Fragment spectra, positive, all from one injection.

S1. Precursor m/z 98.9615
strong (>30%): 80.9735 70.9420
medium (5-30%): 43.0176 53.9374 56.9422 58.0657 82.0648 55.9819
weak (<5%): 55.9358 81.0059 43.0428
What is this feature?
Reads as inorganic or metal-containing ion. (p = 0.80).

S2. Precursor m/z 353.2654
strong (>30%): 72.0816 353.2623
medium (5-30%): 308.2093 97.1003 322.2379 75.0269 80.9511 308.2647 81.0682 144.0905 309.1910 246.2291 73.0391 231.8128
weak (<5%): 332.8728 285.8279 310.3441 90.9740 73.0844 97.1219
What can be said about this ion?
By mass alone: 97.1003 C7H13+, 73.0391 C2H5N2O+, 72.0816 C4H10N+.

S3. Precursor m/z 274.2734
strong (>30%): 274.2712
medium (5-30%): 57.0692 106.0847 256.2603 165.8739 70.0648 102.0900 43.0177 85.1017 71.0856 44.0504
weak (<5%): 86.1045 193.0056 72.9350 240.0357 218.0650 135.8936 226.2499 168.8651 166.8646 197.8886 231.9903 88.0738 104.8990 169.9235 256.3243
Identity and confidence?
By mass alone: 85.1017 C6H13+, 71.0856 C5H11+, 70.0648 C4H8N+, 57.0692 C4H9+, 43.0177 C2H3O+. Commonly read as 70.0648 (proline immonium), though other structures fit.

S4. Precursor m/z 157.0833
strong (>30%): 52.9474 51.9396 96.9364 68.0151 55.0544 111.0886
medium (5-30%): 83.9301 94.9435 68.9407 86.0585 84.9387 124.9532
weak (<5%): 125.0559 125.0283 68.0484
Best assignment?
Reads as inorganic or metal-containing ion. (p = 0.80).

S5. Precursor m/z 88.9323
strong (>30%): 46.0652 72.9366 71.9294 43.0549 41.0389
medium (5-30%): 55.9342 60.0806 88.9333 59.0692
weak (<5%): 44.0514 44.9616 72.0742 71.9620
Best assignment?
Reads as iron adduct ion (FeHO2+). (p = 0.97).

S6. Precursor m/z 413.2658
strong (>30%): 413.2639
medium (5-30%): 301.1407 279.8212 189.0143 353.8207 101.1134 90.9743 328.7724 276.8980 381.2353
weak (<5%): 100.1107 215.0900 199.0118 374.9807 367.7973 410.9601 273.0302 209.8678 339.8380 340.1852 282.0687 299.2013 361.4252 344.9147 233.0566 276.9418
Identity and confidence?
Best ion formula, uncertain: C24H38NaO4+.

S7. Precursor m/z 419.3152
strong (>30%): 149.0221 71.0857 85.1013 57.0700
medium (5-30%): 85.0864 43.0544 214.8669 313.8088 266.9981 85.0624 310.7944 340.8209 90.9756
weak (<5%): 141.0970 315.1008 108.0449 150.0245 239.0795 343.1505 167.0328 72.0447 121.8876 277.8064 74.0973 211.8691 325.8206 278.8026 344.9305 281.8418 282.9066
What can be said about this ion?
Tentative formulas, best first: C26H43O4+ 0.72. The first would be C26H42O4 as [M+H]+. Under C26H43O4+: peaks explained: 149.0221 C8H5O3+, 85.1013 C6H13+, 71.0857 C5H11+, 57.0700 C4H9+, 43.0544 C3H7+. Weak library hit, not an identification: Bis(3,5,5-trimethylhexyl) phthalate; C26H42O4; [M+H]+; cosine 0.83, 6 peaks.

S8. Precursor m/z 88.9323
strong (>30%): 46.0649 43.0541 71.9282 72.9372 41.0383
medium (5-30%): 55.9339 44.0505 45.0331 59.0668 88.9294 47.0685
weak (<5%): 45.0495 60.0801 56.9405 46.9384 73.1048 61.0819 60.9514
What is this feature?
Reads as iron adduct ion (FeHO2+). (p = 0.97).

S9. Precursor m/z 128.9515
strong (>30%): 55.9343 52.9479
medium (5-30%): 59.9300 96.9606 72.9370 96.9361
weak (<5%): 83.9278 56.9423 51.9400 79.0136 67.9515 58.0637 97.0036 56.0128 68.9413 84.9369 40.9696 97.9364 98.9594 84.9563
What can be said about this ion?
Reads as inorganic or metal-containing ion. (p = 0.80).

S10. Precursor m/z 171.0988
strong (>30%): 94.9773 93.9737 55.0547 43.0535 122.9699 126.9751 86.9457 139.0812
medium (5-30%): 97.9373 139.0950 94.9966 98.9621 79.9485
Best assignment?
By mass alone: 43.0535 C3H7+.

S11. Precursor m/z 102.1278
strong (>30%): 58.0656 [C3H8N+ loss of C3H8] 102.1276 [precursor] 74.0969 [C4H12N+ loss of C2H4] 46.0653 [C2H8N+ loss of C4H8]
medium (5-30%): 72.0804 [C4H10N+ loss of C2H6] 44.0495 [C2H6N+ loss of C4H10] 57.0702 [C4H9+ loss of C2H7N] 41.0386 [C3H5+ loss of C3H11N]
weak (<5%): 72.9376 46.0302 73.9374 56.0490 87.0674 83.9285
Identity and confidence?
Likely Triethylamine, CCN(CC)CC (C6H15N, [M+H]+). Class: Organonitrogen compounds. (p = 0.80).
Ranked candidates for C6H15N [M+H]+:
Triethylamine, CCN(CC)CC, p=80%
other, p=20%

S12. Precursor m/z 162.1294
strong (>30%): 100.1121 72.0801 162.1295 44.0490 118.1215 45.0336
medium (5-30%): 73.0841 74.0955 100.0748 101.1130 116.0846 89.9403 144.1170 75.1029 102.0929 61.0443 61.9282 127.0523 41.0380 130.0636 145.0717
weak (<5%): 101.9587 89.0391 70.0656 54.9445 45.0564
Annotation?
By mass alone: 100.1121 C6H14N+, 74.0955 C4H12N+, 72.0801 C4H10N+, 44.0490 C2H6N+.

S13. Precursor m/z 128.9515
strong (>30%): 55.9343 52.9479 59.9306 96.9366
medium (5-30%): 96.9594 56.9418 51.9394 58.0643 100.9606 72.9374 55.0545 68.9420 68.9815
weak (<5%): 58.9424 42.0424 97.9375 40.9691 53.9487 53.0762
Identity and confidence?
Reads as inorganic or metal-containing ion. (p = 0.80).

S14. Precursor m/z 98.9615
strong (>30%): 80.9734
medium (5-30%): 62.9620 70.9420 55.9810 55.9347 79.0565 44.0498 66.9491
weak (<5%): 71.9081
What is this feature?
Reads as inorganic or metal-containing ion. (p = 0.80).

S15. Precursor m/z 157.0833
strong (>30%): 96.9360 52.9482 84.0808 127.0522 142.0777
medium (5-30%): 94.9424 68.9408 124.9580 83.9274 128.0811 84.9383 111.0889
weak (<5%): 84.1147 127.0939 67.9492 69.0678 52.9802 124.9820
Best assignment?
By mass alone: 128.0811 C5H10N3O+, 84.0808 C5H10N+. Commonly read as 84.0808 (lysine or pipecolate immonium), though other structures fit.

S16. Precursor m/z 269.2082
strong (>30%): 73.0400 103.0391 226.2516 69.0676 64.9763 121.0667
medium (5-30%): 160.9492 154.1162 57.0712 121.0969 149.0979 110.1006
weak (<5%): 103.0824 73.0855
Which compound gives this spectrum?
By mass alone: 121.0969 C4H13N2O2+.

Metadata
Source: Homo sapiens
MS platform: 6545 Q-TOF LC/MS
Study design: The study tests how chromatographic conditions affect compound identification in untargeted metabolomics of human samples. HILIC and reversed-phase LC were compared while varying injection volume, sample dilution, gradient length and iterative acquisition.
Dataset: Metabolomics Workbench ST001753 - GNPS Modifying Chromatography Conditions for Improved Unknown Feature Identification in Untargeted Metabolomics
